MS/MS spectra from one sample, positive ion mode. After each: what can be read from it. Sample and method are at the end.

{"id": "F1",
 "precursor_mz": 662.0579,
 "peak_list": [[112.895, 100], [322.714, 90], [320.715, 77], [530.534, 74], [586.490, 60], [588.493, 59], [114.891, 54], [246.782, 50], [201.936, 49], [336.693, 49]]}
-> Likely inorganic or metal-containing ion. It comes off at 22 s.

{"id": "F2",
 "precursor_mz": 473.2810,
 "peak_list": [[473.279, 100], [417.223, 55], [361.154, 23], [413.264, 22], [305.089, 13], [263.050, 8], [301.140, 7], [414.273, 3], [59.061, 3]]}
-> Best ion formula, uncertain: C28H42O4P+. A better scan would help confirm this. It comes off at 214 s.

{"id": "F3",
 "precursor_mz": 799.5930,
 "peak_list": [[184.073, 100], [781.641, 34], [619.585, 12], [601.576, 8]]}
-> Best ion formula, uncertain: C44H84N2O8P+. It comes off at 445 s.
Annotated peaks: 184.073: C5H15NO4P+; 619.585: C36H80N2O3P+

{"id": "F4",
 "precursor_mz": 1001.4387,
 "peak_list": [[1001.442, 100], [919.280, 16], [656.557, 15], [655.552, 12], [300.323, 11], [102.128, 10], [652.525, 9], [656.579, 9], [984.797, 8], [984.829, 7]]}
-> By mass alone: 102.128 C6H16N+. Formula: undetermined. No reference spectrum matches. It comes off at 629 s.

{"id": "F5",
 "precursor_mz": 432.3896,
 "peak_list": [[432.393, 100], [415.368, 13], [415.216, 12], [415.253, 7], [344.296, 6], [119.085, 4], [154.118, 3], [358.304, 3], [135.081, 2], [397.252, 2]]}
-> By mass alone: 135.081 C9H11O+, 119.085 C9H11+. Formula: undetermined. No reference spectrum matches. It comes off at 207 s.

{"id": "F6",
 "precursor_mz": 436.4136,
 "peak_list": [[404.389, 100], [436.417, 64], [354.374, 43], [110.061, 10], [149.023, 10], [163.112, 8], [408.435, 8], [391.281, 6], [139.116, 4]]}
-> Best ion formula, uncertain: C28H54NO2+. It comes off at 385 s.
Annotated peaks: 110.061: C6H8NO+; 163.112: C11H15O+; 354.374: C23H48NO+ (C5H6O lost); 404.389: C27H50NO+ (CH4O lost); 436.417: precursor

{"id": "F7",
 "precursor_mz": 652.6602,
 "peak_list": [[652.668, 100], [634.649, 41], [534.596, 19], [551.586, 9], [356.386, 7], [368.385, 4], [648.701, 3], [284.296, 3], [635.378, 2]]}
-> Mass differences fit H2O to 634.649. Tentative formulas, best first: C42H86NO3+, score 0.96. If right, neutral C42H85NO3, [M+H]+. If C42H86NO3+: fragment formulas: 634.649 C42H84NO2+, 534.596 C37H76N+, 356.386 C23H50NO+, 284.296 C18H38NO+. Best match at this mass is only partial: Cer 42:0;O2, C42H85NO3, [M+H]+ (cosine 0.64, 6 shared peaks). It comes off at 615 s.

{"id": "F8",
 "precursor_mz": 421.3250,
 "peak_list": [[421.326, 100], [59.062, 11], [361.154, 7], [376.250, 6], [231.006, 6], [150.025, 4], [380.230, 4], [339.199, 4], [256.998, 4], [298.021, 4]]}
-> Formula: undetermined. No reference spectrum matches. It comes off at 198 s.

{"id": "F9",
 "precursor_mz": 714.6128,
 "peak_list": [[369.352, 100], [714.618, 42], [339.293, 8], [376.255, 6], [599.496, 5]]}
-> A weak lead: CE 22:6, C49H76O2, [M+NH4]+. A better scan would help confirm this. It comes off at 633 s.
Annotated peaks: 369.352: C27H45+; 714.618: precursor

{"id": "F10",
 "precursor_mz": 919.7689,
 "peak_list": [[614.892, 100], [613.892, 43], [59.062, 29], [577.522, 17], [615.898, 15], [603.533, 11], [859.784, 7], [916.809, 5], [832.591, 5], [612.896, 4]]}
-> Best ion formula, uncertain: C58H104NaO6+. This ion alone may not settle the call. It comes off at 633 s.

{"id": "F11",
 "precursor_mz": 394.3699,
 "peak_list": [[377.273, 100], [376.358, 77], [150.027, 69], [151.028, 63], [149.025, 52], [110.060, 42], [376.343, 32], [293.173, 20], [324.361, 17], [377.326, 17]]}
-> Mass differences fit H2O to 376.358. By mass alone: 110.060 C6H8NO+. Formula: undetermined. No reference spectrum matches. It comes off at 306 s.

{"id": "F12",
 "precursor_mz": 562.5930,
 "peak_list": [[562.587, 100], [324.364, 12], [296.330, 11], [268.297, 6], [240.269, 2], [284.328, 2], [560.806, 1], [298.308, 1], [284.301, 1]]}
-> Best ion formula, uncertain: C38H76NO+. It comes off at 541 s.

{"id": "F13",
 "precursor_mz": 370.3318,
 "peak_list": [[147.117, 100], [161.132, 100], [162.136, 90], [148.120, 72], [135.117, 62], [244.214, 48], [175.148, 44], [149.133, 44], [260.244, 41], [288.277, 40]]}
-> Best ion formula, uncertain: C22H44NO3+. This spectrum alone may not be enough to confirm it. It comes off at 665 s.

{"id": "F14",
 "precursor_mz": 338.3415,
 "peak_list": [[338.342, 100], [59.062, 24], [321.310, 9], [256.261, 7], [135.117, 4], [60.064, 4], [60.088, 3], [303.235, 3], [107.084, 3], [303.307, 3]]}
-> Best ion formula, uncertain: C22H44NO+. This spectrum alone may not be enough to confirm it. It comes off at 80 s.

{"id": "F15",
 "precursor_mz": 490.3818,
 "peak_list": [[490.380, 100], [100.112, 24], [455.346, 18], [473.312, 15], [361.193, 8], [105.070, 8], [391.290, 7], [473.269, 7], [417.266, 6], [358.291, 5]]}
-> Mass differences fit H2O + NH3 to 455.346. By mass alone: 105.070 C8H9+, 100.112 C6H14N+. Formula: undetermined. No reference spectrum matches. It comes off at 93 s.

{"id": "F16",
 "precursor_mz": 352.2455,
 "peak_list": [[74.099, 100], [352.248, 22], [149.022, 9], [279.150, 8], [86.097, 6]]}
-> Ion formula C20H34NO4+; adduct and structure open. A better scan would help confirm this. It comes off at 525 s.

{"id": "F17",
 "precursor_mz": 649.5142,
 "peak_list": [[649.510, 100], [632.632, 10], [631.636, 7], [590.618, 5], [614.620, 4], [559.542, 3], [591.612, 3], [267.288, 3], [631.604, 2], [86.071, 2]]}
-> By mass alone: 86.071 C3H8N3+. Formula: undetermined. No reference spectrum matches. It comes off at 554 s.

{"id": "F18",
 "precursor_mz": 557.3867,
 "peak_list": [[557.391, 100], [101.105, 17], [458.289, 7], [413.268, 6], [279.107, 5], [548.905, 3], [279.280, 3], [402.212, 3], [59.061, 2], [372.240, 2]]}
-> By mass alone: 59.061 C2H7N2+. Formula: undetermined. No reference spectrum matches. It comes off at 225 s.

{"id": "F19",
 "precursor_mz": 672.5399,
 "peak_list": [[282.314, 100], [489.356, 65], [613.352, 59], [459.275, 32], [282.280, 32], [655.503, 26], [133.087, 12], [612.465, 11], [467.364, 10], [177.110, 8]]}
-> Best ion formula, uncertain: C38H74NO8+. This spectrum alone may not be enough to confirm it. It comes off at 138 s.

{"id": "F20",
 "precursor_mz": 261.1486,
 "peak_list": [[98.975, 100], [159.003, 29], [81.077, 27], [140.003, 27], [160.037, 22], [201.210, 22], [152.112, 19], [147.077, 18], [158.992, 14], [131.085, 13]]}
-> By mass alone: 131.085 C10H11+. Formula: undetermined. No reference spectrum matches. It comes off at 72 s.

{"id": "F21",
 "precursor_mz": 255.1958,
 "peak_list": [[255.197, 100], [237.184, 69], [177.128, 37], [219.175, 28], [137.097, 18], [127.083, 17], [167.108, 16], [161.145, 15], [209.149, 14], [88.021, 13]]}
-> Ion formula C15H27O3+; adduct and structure open. It comes off at 33 s.

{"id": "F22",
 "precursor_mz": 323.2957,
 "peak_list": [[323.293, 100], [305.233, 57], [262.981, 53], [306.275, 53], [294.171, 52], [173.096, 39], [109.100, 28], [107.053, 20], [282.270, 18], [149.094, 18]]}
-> By mass alone: 109.100 C8H13+. Formula: undetermined. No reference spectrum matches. It comes off at 144 s.

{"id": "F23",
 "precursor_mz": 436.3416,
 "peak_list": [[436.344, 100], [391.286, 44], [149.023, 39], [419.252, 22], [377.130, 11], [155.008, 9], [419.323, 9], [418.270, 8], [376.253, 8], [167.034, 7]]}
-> Best ion formula, uncertain: C26H46NO4+. It comes off at 91 s.

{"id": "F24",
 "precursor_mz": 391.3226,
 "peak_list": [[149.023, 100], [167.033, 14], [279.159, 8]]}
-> Ion C25H43O3+, likely [M+H]+ of C25H42O3; structure open. It comes off at 179 s.

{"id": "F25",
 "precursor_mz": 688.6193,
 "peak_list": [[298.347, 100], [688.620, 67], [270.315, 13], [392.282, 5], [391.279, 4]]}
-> Tentative formulas, best first: C44H82NO4+, score 0.24. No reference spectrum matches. It comes off at 274 s.

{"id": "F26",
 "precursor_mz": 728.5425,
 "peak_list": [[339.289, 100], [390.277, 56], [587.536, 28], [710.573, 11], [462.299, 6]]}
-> Tentative formulas, best first: C44H74NO7+, score 0.09. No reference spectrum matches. It comes off at 743 s.

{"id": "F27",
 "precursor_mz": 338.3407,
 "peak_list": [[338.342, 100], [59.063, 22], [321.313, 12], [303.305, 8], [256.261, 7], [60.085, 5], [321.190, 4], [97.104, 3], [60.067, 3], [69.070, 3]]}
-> Mass differences fit NH3 to 321.313. By mass alone: 69.070 C5H9+. Formula: undetermined. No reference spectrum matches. It comes off at 114 s.

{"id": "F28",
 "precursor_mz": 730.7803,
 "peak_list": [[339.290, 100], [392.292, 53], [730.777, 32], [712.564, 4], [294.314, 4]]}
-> Tentative formulas, best first: C50H100NO+, score 0.77. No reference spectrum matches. It comes off at 654 s.

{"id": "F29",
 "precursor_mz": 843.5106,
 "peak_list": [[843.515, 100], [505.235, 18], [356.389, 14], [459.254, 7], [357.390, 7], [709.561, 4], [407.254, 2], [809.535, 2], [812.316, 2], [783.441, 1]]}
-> Ion formula C46H77NaO10P+; adduct and structure open. This ion alone may not settle the call. It comes off at 307 s.

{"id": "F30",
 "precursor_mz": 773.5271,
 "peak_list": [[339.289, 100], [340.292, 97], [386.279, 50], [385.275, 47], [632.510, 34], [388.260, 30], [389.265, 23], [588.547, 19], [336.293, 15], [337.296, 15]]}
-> A weak lead: PE O-40:9, C45H74NO7P, [M+H]+. The selected precursor is its M+1 isotope peak. It comes off at 375 s.

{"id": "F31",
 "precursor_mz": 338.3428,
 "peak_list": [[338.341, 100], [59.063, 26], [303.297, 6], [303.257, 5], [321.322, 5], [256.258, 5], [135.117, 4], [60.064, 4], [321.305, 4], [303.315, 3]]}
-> Best ion formula, uncertain: C22H44NO+. This spectrum alone may not be enough to confirm it. It comes off at 141 s.

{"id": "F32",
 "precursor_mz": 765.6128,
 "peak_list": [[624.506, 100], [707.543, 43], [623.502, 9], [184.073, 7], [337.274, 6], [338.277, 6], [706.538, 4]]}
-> Best ion formula, uncertain: C41H86N2O8P+. It comes off at 358 s.
Annotated peaks: 184.073: C5H15NO4P+; 337.274: C21H37O3+; 623.502: C34H72O7P+; 706.538: C38H77NO8P+ (C3H9N lost)

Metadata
Organism or sample type: Mus musculus
Study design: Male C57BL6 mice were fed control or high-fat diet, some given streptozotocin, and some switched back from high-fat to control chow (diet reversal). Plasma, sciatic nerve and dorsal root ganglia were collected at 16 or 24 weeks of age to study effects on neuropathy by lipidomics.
Treatment: high-fat diet, diet reversed to control
Time: 24 weeks of age
Strain: C57BL/6
Material: sciatic nerve
Title: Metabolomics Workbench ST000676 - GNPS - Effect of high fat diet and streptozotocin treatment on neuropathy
